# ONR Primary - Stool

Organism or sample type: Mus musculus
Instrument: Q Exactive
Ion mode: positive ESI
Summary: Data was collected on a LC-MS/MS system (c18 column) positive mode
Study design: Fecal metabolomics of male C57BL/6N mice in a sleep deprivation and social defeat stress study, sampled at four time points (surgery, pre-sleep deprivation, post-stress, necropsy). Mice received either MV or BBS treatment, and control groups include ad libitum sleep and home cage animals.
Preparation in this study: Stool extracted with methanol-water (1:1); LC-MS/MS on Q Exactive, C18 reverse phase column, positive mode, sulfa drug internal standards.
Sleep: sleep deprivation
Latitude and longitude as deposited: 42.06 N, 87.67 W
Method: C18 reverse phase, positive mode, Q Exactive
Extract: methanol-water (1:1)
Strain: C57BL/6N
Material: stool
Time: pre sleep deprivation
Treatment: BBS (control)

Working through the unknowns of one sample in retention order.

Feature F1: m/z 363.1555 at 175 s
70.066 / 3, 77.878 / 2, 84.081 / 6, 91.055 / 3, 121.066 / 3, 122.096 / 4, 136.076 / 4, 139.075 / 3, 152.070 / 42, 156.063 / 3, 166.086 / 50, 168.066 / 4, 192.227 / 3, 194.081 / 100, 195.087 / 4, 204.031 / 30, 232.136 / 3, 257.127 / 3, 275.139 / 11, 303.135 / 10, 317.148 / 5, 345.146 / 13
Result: Tentative composition C18H23N2O6+. Estimated probability 0.50.
Peak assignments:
  84.081 C5H10N+
  122.096 C8H12N+
  152.070 C8H10NO2+
  166.086 C9H12NO2+
  194.081 C10H12NO3+
  275.139 C15H19N2O3+
  303.135 C16H19N2O4+
  317.148 C17H21N2O4+
  345.146 C18H21N2O5+

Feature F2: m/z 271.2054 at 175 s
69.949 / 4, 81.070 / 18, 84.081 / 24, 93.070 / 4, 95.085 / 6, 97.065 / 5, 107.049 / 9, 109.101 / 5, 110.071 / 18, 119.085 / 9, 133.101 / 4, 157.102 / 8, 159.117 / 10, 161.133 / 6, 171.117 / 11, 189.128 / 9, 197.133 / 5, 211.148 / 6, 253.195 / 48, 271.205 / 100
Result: Losses from the precursor: H2O to 253.195. By mass alone: 171.117 C13H15+, 161.133 C12H17+, 159.117 C12H15+, 157.102 C12H13+, 133.101 C10H13+, 119.085 C9H11+, 109.101 C8H13+, 97.065 C6H9O+, 95.085 C7H11+, 93.070 C7H9+, 81.070 C6H9+.

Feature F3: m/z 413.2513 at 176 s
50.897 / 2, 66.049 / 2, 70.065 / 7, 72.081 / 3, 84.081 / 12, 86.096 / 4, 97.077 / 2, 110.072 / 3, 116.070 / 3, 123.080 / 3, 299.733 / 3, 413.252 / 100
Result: By mass alone: 97.077 C5H9N2+, 86.096 C5H12N+, 84.081 C5H10N+, 72.081 C4H10N+, 70.065 C4H8N+. Often a marker: 86.096 (leucine or isoleucine immonium), 84.081 (lysine or pipecolate immonium), 70.065 (proline immonium); isomers are possible.

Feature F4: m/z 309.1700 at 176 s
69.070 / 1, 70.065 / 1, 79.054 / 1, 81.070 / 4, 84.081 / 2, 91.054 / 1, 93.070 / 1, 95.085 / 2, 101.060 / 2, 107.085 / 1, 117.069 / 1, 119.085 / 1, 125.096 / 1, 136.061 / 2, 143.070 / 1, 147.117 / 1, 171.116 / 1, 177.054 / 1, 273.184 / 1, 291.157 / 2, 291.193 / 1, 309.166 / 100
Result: Losses from the precursor: C6H10O5 to 147.117. By mass alone: 171.116 C13H15+, 147.117 C11H15+, 125.096 C8H13O+, 119.085 C9H11+, 107.085 C8H11+, 101.060 C5H9O2+, 95.085 C7H11+, 93.070 C7H9+, 91.054 C7H7+, 84.081 C5H10N+, 81.070 C6H9+, 79.054 C6H7+, 70.065 C4H8N+, 69.070 C5H9+. Often a marker: 91.054 (benzyl or tropylium), 84.081 (lysine or pipecolate immonium), 70.065 (proline immonium); isomers are possible.

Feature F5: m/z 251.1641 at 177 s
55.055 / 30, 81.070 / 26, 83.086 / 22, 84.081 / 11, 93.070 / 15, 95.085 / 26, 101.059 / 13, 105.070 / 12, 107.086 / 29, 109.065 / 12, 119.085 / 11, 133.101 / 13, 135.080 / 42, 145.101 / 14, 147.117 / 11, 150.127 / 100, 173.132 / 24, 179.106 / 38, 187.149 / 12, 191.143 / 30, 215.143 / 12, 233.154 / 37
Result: Losses from the precursor: H2O to 233.154, 2 H2O to 215.143, C2H4O2 to 191.143, CH2O2 + H2O to 187.149. By mass alone: 173.132 C13H17+, 147.117 C11H15+, 145.101 C11H13+, 133.101 C10H13+, 119.085 C9H11+, 109.065 C7H9O+, 107.086 C8H11+, 105.070 C8H9+, 101.059 C5H9O2+, 95.085 C7H11+, 93.070 C7H9+, 84.081 C5H10N+, 83.086 C6H11+, 81.070 C6H9+, 55.055 C4H7+.

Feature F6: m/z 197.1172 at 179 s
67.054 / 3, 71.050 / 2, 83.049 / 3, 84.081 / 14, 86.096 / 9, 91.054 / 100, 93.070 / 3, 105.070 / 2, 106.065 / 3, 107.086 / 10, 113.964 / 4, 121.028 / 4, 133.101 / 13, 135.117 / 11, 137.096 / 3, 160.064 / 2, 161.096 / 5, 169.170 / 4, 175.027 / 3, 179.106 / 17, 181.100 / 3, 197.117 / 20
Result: Losses from the precursor: H2O to 179.106, CH2O2 + H2O to 133.101. By mass alone: 135.117 C10H15+, 133.101 C10H13+, 107.086 C8H11+, 91.054 C7H7+, 86.096 C5H12N+. Often a marker: 91.054 (benzyl or tropylium); isomers are possible.

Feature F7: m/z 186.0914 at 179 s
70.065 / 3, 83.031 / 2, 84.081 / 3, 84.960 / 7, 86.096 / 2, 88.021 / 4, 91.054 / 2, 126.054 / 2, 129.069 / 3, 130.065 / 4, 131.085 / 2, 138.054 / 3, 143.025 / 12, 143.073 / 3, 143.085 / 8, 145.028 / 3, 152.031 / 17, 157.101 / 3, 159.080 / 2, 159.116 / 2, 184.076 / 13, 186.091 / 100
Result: Losses from the precursor: HCN to 159.080, HNCO to 143.085. By mass alone: 143.085 C11H11+, 130.065 C9H8N+, 129.069 C10H9+, 91.054 C7H7+. Often a marker: 130.065 (indole methylene); isomers are possible.

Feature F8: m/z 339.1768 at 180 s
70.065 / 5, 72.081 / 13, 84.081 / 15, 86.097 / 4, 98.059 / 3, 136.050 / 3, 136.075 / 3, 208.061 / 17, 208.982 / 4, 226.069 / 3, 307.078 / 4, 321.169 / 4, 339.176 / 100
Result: By mass alone: 86.097 C5H12N+, 84.081 C5H10N+, 72.081 C4H10N+, 70.065 C4H8N+. Often a marker: 86.097 (leucine or isoleucine immonium), 84.081 (lysine or pipecolate immonium), 70.065 (proline immonium); isomers are possible.

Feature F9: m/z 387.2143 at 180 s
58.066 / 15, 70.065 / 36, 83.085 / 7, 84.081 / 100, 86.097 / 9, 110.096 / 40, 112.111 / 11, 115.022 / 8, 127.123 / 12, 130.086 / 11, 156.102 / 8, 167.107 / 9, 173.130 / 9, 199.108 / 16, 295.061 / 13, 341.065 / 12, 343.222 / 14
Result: By mass alone: 167.107 C10H15O2+, 156.102 C8H14NO2+, 130.086 C6H12NO2+, 127.123 C7H15N2+, 110.096 C7H12N+, 86.097 C5H12N+, 84.081 C5H10N+, 83.085 C6H11+, 70.065 C4H8N+, 58.066 C3H8N+. Often a marker: 84.081 (lysine or pipecolate immonium), 70.065 (proline immonium); isomers are possible.

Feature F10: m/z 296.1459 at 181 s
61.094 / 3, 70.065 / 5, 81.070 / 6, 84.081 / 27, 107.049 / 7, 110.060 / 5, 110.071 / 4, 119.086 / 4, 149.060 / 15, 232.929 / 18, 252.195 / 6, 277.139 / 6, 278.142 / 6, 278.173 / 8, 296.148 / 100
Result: Tentative composition C19H22NS+. This scan alone may not settle the call.

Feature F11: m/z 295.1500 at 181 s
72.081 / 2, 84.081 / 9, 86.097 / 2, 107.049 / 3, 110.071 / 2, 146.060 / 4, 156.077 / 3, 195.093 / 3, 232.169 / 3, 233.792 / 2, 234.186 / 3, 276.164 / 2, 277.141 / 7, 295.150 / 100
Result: By mass alone: 156.077 C6H10N3O2+, 110.071 C5H8N3+, 86.097 C5H12N+, 84.081 C5H10N+, 72.081 C4H10N+. Often a marker: 110.071 (histidine immonium), 86.097 (leucine or isoleucine immonium), 84.081 (lysine or pipecolate immonium); isomers are possible.

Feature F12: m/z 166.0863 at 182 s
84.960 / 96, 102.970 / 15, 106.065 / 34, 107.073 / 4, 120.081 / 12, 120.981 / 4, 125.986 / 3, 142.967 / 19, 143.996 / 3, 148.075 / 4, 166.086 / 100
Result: C9H12NO2+; most likely C9H11NO2 as [M+H]+. No structure assigned.

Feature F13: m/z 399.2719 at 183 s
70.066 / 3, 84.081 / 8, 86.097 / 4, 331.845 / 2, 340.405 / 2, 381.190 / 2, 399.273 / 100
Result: By mass alone: 86.097 C5H12N+, 84.081 C5H10N+, 70.066 C4H8N+. Often a marker: 86.097 (leucine or isoleucine immonium), 84.081 (lysine or pipecolate immonium), 70.066 (proline immonium); isomers are possible.

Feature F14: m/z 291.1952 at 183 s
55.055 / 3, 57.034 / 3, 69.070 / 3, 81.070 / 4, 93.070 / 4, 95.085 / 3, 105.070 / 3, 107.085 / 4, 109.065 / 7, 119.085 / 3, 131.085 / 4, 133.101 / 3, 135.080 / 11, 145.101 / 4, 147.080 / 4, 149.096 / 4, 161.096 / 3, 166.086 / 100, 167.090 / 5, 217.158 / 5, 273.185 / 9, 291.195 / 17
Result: The ion is C18H27O3+. Some main peaks are unassigned, so the spectrum may be mixed.

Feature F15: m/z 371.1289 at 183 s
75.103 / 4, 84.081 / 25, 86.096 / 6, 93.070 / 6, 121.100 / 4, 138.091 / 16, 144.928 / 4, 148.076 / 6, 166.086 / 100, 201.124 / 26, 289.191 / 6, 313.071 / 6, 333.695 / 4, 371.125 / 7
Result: Formula candidates: C12H23N2O11+, score 0.44. By mass alone: 138.091 C8H12NO+, 93.070 C7H9+, 86.096 C5H12N+, 84.081 C5H10N+. Often a marker: 84.081 (lysine or pipecolate immonium); isomers are possible.

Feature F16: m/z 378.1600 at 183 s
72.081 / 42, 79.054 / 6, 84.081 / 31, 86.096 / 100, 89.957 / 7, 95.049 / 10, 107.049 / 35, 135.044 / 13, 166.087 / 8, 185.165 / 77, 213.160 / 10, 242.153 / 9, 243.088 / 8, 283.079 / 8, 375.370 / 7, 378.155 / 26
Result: By mass alone: 166.087 C9H12NO2+, 107.049 C7H7O+, 95.049 C6H7O+, 86.096 C5H12N+, 84.081 C5H10N+, 79.054 C6H7+, 72.081 C4H10N+. Often a marker: 86.096 (leucine or isoleucine immonium), 84.081 (lysine or pipecolate immonium); isomers are possible.

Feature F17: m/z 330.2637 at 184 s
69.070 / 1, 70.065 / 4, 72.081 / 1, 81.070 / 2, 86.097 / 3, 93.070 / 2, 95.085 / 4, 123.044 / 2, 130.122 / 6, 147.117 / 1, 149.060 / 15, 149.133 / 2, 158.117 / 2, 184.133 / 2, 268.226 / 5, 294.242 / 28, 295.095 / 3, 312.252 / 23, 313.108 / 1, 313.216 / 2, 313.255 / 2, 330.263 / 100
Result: C18H36NO4+; most likely C18H35NO4 as [M+H]+. No structure assigned. Estimated probability 0.81.
Peak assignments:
  69.070 C5H9+
  70.065 C4H8N+
  72.081 C4H10N+
  81.070 C6H9+
  86.097 C5H12N+
  93.070 C7H9+
  95.085 C7H11+
  123.044 C7H7O2+
  130.122 C7H16NO+
  147.117 C11H15+
  149.060 C9H9O2+
  149.133 C11H17+
  158.117 C8H16NO2+
  184.133 C10H18NO2+
  294.242 C18H32NO2+
  312.252 C18H34NO3+
  330.263 precursor
Candidates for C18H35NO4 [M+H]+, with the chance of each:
  CC1NC(CCCCCCCCCC(O)CC(=O)O)CCC1O 0.06
  CC(O)C1CCC(CCCCCCCCCC(O)CC(=O)O)N1 0.04
  other 0.90

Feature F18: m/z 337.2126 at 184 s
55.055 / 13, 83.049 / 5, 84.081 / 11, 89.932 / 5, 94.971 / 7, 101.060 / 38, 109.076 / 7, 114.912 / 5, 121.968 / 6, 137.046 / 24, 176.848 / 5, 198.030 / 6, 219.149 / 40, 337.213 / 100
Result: Tentative composition C18H29N2O4+. This scan alone may not settle the call. Estimated probability 0.72.
Peak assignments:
  55.055 C4H7+
  83.049 C5H7O+
  84.081 C5H10N+
  101.060 C5H9O2+
  109.076 C6H9N2+
  219.149 C13H19N2O+
  337.213 precursor

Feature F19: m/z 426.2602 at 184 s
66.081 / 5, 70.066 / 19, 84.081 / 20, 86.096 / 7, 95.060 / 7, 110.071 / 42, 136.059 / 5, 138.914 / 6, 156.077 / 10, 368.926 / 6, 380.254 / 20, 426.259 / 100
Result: Formula candidates: C21H36N3O6+, score 0.71. If right, neutral C21H35N3O6, [M+H]+. Assuming C21H36N3O6+: main product ions: 380.254 C20H34N3O4+, 156.077 C6H10N3O2+, 110.071 C5H8N3+, 95.060 C5H7N2+, 86.096 C5H12N+, 84.081 C5H10N+, 70.066 C4H8N+.

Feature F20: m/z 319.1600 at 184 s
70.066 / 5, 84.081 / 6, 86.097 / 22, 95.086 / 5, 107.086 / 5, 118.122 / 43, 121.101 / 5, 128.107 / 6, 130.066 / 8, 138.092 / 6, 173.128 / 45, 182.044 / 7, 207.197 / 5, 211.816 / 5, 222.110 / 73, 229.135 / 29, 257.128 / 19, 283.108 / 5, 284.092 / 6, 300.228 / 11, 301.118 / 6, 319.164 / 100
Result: By mass alone: 173.128 C8H17N2O2+, 138.092 C8H12NO+, 130.066 C9H8N+, 128.107 C7H14NO+, 118.122 C6H16NO+, 107.086 C8H11+, 95.086 C7H11+, 86.097 C5H12N+, 84.081 C5H10N+, 70.066 C4H8N+. Often a marker: 86.097 (leucine or isoleucine immonium); isomers are possible.

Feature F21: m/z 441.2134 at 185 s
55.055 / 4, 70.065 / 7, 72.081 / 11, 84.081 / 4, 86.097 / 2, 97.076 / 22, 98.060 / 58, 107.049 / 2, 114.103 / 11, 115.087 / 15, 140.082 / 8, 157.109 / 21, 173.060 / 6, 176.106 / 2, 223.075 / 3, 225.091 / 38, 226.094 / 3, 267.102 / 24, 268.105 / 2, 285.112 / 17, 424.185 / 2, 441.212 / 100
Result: C23H29N4O5+; most likely C23H28N4O5 as [M+H]+. No structure assigned. Estimated probability 0.77.
Peak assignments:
  55.055 C4H7+
  70.065 C4H8N+
  72.081 C4H10N+
  84.081 C5H10N+
  86.097 C5H12N+
  97.076 C5H9N2+
  98.060 C5H8NO+
  114.103 C5H12N3+
  115.087 C5H11N2O+
  140.082 C6H10N3O+
  157.109 C6H13N4O+
  173.060 C11H9O2+
  176.106 C11H14NO+
  223.075 C15H11O2+
  225.091 C15H13O2+
  267.102 C17H15O3+
  285.112 C17H17O4+
  441.212 precursor
Candidates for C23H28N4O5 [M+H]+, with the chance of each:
  N=C(N)NCCCCNC(=O)C1c2cc(CCC(=O)O)ccc2OC1c1ccc(O)cc1 (in silico) 0.13
  N=C(N)NCCCCNC(=O)C1C(c2ccc(O)cc2)C(C(=O)O)C1c1ccc(O)cc1 (in silico) 0.03
  other 0.84

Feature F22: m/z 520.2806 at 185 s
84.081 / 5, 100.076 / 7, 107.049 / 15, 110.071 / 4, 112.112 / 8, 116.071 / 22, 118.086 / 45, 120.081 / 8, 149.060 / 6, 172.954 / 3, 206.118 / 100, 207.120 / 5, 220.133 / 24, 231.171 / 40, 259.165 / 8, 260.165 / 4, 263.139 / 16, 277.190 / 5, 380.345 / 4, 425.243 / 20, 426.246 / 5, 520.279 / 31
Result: Tentative composition C30H38N3O5+. This scan alone may not settle the call. Estimated probability 0.81.
Peak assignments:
  84.081 C5H10N+
  100.076 C5H10NO+
  107.049 C7H7O+
  110.071 C5H8N3+
  112.112 C7H14N+
  116.071 C5H10NO2+
  118.086 C5H12NO2+
  120.081 C8H10N+
  149.060 C9H9O2+
  206.118 C12H16NO2+
  220.133 C13H18NO2+
  231.171 C11H23N2O3+
  259.165 C12H23N2O4+
  263.139 C14H19N2O3+
  425.243 C25H33N2O4+
  520.279 precursor
